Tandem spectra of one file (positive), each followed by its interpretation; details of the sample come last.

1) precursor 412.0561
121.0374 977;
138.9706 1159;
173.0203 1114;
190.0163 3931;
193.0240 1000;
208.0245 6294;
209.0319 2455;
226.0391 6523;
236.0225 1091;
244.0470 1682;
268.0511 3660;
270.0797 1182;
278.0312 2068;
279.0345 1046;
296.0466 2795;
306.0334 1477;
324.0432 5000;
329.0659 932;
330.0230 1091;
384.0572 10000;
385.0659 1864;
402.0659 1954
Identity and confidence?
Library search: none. Formula: undetermined. Neutral losses: C6H8O6 to 236.0225. It comes off at 43 s.

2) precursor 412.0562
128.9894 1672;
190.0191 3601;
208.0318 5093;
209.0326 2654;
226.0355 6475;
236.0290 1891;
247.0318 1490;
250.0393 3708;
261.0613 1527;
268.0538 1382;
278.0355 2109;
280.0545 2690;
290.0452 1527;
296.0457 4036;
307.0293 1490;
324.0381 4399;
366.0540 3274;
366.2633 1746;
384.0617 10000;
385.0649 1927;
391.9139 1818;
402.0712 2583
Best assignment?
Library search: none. Formula: undetermined. Neutral losses: CO to 384.0617. It comes off at 75 s.

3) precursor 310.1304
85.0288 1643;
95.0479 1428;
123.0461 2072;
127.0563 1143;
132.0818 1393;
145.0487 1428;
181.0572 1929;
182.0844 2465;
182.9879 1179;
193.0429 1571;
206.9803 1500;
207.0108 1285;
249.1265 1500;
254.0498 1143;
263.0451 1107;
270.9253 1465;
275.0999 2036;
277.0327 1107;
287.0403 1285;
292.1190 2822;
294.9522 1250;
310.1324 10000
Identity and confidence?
The ion is C15H20NO6+. A better scan would help confirm this. Some main peaks are unassigned, so the spectrum may be mixed. It comes off at 86 s.

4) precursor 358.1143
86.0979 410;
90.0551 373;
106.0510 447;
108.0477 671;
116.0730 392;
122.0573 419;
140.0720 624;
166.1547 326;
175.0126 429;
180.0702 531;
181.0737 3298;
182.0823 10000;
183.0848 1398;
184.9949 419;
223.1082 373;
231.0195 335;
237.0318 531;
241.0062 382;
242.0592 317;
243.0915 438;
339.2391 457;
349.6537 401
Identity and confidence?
Ion formula probably C15H20NO9+. Confidence 0.65. It comes off at 94 s.
Annotated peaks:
- 86.0979 C5H12N+
- 106.0510 C3H8NO3+
- 140.0720 C7H10NO2+
- 181.0737 C9H11NO3+•
- 182.0823 C9H12NO3+ (loss of C6H8O6)
- 184.9949 C3H5O9+ (loss of C12H15N)

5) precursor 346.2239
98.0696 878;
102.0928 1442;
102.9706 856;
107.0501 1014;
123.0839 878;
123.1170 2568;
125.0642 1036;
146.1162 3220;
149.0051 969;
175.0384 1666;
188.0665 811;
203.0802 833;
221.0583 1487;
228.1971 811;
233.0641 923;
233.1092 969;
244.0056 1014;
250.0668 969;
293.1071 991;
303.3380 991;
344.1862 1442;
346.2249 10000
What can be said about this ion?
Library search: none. Formula: undetermined. Low-mass fragments fit 123.1170 C9H15+, 102.0928 C5H12NO+. It comes off at 106 s.

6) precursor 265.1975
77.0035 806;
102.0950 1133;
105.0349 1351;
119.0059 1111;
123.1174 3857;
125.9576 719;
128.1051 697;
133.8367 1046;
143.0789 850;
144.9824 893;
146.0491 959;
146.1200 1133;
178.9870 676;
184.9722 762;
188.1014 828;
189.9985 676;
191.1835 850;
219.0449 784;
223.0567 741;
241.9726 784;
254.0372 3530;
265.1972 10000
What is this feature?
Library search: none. Formula: undetermined. Low-mass fragments fit 123.1174 C9H15+. It comes off at 110 s.

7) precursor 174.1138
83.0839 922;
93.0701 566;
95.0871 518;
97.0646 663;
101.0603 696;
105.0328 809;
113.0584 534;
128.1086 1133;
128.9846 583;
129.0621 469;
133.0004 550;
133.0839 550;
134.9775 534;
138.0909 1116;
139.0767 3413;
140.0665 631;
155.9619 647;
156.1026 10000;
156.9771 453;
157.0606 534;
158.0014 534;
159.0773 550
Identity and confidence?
Tentatively swainsonine, OC1CN2CCCC(O)C2C1O (C8H15NO3, [M+H]+). Confidence 0.58. It comes off at 111 s.
Ranked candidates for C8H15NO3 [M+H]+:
- swainsonine, OC1CN2CCCC(O)C2C1O: 58%
- something else: 42%
Annotated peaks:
- 93.0701 C7H9+ (loss of CH7NO3)
- 95.0871 C7H11+ (loss of CH5NO3)
- 97.0646 C6H9O+ (loss of C2H7NO2)
- 101.0603 C5H9O2+ (loss of C3H7NO)
- 128.1086 C7H14NO+ (loss of CH2O2)
- 139.0767 C8H11O2+ (loss of H2O + NH3)
- 156.1026 C8H14NO2+ (loss of H2O)

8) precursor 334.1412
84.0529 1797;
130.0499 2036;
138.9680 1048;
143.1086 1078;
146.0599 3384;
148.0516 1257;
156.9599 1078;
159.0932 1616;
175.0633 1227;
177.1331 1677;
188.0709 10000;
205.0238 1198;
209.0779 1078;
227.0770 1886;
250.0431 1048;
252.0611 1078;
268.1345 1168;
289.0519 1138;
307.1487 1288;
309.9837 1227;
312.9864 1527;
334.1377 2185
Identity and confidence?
[M+H]+ of C16H19N3O5; a weak lead is Golotimod, NC(CCC(=O)NC(Cc1c[nH]c2ccccc12)C(=O)O)C(=O)O or something close to it. Confidence 0.56. It comes off at 121 s.
Ranked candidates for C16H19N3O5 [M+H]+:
- Golotimod, NC(CCC(=O)NC(Cc1c[nH]c2ccccc12)C(=O)O)C(=O)O: 10%
- something else: 90%
Annotated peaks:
- 130.0499 C5H8NO3+
- 143.1086 C8H15O2+ (loss of C8H5N3O3)
- 146.0599 C9H8NO+ (loss of C7H12N2O4)
- 148.0516 C7H6N3O+ (loss of C9H14O4)
- 159.0932 C10H11N2+ (loss of C6H9NO5)
- 175.0633 C10H9NO2+•
- 188.0709 C11H10NO2+ (loss of C5H10N2O3)
- 252.0611 C10H10N3O5+ (loss of C6H10)
- 334.1377 C16H20N3O5+ precursor

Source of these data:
Source: Homo sapiens
Acquired on: maXis 4G
Study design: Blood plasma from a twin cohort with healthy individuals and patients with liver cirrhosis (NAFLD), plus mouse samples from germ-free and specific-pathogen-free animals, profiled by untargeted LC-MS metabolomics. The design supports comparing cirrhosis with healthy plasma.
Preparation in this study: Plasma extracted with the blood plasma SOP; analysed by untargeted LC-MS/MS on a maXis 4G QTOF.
Material: blood plasma
Clinical group: healthy
Title: Nobel twin study blood plasma
